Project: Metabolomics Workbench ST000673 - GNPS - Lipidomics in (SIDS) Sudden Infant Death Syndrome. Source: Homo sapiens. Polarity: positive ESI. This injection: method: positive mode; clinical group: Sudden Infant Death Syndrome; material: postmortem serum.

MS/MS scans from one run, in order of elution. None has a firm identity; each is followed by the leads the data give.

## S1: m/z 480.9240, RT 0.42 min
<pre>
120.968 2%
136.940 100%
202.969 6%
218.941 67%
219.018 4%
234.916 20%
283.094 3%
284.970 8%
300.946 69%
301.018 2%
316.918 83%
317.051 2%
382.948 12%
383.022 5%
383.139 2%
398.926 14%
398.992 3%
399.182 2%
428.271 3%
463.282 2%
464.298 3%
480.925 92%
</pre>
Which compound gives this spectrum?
Likely inorganic or metal-containing ion. (p = 0.80)

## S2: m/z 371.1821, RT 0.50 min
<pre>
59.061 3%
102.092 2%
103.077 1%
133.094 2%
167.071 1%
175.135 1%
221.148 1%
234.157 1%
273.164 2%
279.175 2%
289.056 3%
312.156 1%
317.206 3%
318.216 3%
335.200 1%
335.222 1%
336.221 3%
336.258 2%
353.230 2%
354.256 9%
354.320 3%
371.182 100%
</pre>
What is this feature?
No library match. No confident formula. By mass alone: 102.092 C5H12NO+.

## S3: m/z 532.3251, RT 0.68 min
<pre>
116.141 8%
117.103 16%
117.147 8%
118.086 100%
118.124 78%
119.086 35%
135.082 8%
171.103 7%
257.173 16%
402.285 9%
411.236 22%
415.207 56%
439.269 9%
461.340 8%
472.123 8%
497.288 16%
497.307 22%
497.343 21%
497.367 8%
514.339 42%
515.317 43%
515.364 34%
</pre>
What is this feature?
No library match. No confident formula. Neutral losses: H2O + NH3 to 497.288. By mass alone: 119.086 C9H11+, 118.086 C5H12NO2+, 117.103 C5H13N2O+.

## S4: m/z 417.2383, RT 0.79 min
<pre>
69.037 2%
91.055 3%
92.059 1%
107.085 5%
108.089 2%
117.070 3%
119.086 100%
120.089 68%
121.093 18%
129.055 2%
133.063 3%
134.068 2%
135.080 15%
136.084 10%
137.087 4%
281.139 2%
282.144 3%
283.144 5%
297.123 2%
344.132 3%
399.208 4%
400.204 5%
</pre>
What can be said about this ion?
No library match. Formula candidates: C23H33N2O5+ (score 0.25, explains 67%). By mass alone: 119.086 C9H11+.

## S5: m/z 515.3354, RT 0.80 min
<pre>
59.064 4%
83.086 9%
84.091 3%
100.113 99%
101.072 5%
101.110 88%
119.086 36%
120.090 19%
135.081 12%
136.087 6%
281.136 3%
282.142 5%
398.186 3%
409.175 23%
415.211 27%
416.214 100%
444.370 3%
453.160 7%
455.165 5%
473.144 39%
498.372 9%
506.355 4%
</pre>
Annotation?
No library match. No confident formula. By mass alone: 119.086 C9H11+, 100.113 C6H14N+, 83.086 C6H11+.

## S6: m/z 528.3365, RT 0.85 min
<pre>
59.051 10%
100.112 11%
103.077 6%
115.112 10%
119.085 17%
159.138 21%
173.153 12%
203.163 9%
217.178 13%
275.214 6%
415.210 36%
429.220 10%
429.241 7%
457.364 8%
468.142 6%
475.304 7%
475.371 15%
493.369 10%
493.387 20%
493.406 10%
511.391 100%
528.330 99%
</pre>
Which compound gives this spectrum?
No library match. No confident formula. By mass alone: 119.085 C9H11+, 100.112 C6H14N+.

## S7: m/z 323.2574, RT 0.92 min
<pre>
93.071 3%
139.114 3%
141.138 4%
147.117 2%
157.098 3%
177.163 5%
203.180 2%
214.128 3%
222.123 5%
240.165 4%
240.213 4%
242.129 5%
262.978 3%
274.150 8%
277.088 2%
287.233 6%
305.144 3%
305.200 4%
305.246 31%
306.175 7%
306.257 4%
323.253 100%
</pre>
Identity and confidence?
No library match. Formula candidates: C20H35O3+ (score 0.71, explains 20%). If right, neutral C20H34O3, [M+H]+. If C20H35O3+: main product ions: 305.246 C20H33O2+, 203.180 C15H23+, 147.117 C11H15+. Neutral losses: H2O to 305.246.

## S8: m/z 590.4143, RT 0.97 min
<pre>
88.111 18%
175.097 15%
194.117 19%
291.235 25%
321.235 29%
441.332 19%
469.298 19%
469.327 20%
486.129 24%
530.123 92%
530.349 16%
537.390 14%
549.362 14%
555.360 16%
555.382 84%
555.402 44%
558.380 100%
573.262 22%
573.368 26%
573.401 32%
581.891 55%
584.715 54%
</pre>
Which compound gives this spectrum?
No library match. No confident formula.

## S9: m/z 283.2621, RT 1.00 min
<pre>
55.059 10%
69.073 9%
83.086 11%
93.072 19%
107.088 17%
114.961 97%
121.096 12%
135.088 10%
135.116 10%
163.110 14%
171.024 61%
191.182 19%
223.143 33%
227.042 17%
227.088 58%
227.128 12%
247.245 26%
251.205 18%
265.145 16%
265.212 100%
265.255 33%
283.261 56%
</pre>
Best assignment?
Tentative composition C18H35O2+. May be an in-source fragment. Much of the strong signal is not assigned to this ion.

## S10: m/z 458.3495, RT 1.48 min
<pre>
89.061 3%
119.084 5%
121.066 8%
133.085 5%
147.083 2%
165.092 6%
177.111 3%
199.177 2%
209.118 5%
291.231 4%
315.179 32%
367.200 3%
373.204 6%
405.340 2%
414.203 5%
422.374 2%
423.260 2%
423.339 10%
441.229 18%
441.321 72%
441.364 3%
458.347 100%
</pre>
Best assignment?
C25H48NO6+; most likely C25H44O6 as [M+NH4]+. No structure assigned. A better scan would help confirm this. (p = 0.80).
Possible structures for C25H44O6 [M+NH4]+ (probability): 36% CCCCCCC(C)(C)c1ccc(OCCOCCOCCOCCOCCO)cc1; 4% CCCCCCCCCc1ccc(OCCOCCOCCOCCOCCO)cc1; 3% CCC(C)CCC(CC)c1ccc(OCCOCCOCCOCCOCCO)cc1; 3% CCCCCC(C)(CC)c1ccc(OCCOCCOCCOCCOCCO)cc1; 54% something else
Peak formulas, by exact mass: 458.347 = precursor; 441.321 = C25H45O6+ loss of NH3; 315.179 = C16H27O6+ loss of C9H21N; 209.118 = C12H17O3+; 121.066 = C8H9O+

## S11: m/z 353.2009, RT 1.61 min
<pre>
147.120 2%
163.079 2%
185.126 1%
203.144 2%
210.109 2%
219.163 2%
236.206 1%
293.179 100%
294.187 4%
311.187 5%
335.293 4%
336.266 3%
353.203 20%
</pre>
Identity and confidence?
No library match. Formula candidates: C16H33O6S+ (score 0.15, explains 72%). Neutral losses: C2H4O2 to 293.179.

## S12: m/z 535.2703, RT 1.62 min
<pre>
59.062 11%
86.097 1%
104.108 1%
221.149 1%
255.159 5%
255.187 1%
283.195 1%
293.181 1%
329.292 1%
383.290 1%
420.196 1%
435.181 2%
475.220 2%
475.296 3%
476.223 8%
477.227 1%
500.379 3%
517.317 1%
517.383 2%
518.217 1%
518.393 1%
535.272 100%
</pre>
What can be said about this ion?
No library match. No confident formula. By mass alone: 104.108 C5H14NO+, 86.097 C5H12N+.

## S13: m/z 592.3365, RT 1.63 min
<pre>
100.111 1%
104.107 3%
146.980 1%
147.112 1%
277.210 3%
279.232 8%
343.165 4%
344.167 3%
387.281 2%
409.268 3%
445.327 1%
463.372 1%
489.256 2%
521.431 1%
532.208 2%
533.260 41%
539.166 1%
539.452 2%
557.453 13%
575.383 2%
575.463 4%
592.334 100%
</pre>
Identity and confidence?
Tentative composition C30H52NNaO7P+.

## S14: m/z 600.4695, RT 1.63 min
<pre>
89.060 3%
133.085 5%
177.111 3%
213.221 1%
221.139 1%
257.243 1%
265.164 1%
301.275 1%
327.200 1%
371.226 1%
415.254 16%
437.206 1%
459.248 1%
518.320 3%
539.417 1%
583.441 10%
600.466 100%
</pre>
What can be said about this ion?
Tentatively Polidocanol, CCCCCCCCCCCCOCCOCCOCCOCCOCCOCCOCCOCCOCCO or a related isomer (C30H62O10, [M+NH4]+). Class: Organooxygen compounds. (p = 0.65).
Possible structures for C30H62O10 [M+NH4]+ (probability): 65% Polidocanol, CCCCCCCCCCCCOCCOCCOCCOCCOCCOCCOCCOCCOCCO; 3% CCCCCCCCCCC(C)OCCOCCOCCOCCOCCOCCOCCOCCOCCO (in silico); 32% something else
Peak formulas, by exact mass: 600.466 = precursor; 583.441 = C30H63O10+ loss of NH3; 539.417 = C28H59O9+ loss of C2H7NO; 415.254 = C18H39O10+ loss of C12H27N; 371.226 = C16H35O9+; 327.200 = C14H31O8+; 301.275 = C18H37O3+; 265.164 = C12H25O6+; 221.139 = C10H21O5+; 177.111 = C8H17O4+; 133.085 = C6H13O3+; 89.060 = C4H9O2+

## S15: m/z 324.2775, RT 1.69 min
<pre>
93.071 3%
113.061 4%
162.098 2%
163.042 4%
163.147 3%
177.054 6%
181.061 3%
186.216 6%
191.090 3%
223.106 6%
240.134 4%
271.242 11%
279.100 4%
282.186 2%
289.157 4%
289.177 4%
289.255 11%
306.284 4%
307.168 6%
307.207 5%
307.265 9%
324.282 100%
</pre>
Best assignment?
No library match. No confident formula. By mass alone: 113.061 C6H9O2+.

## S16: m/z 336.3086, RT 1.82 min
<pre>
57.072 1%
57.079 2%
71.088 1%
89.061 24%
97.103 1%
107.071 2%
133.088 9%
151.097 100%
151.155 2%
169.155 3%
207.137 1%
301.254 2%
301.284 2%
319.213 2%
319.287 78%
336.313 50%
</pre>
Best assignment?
Tentative composition C18H42NO4+. A better scan would help confirm this.

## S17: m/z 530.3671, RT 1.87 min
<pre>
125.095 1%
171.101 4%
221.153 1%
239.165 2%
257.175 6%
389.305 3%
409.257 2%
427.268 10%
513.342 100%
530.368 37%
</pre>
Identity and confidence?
C28H52NO8+; most likely C28H48O8 as [M+NH4]+. No structure assigned. (p = 0.84).
Possible structures for C28H48O8 [M+NH4]+ (probability): 14% CC1(C)COC(=O)CCCCCCCC(=O)OCC(C)(C)COC(=O)CCCCCCCC(=O)OC1 (in silico); 86% something else
Peak formulas, by exact mass: 530.368 = precursor; 513.342 = C28H49O8+ loss of NH3; 427.268 = C23H39O7+ loss of C5H13NO; 257.175 = C14H25O4+; 171.101 = C9H15O3+

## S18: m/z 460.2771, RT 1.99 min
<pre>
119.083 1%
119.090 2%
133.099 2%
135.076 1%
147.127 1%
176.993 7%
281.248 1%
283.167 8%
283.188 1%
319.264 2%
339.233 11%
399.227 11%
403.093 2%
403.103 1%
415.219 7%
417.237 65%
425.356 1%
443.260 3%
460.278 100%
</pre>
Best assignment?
A weak lead: LPE O-16:1, C21H44NO6P, [M+Na]+. (p = 0.70).
Peak formulas, by exact mass: 460.278 = precursor; 417.237 = C19H39NaO6P+ loss of C2H5N; 399.227 = C19H37NaO5P+ loss of C2H7NO; 283.167 = C12H28O5P+ loss of C9H16NNaO; 176.993 = C3H7NaO5P+

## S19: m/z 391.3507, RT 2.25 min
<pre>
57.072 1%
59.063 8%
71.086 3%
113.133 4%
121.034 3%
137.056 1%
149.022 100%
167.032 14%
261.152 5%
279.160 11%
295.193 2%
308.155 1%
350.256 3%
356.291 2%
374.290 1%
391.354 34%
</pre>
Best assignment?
Tentative composition C21H47N2O4+. Another ion of the same compound would help confirm this.

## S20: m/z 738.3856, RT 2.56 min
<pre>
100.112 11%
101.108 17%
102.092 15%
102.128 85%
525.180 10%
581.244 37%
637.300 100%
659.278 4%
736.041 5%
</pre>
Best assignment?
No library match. No confident formula. By mass alone: 102.128 C6H16N+, 102.092 C5H12NO+, 101.108 C5H13N2+, 100.112 C6H14N+.

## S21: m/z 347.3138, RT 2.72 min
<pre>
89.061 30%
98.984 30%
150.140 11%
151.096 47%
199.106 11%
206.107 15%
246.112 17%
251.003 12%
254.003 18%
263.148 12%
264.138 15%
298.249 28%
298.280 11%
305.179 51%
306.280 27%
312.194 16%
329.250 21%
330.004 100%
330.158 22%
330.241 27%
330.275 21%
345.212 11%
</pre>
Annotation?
Tentative composition C20H43O4+. A better scan would help confirm this.

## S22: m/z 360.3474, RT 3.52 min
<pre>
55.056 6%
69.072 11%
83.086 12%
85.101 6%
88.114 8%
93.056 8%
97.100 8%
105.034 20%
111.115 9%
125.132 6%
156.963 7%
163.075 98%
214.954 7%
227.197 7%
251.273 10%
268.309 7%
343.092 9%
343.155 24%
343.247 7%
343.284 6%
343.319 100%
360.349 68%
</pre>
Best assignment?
Probably MG O-18:1, C21H42O3, as [M+NH4]+.
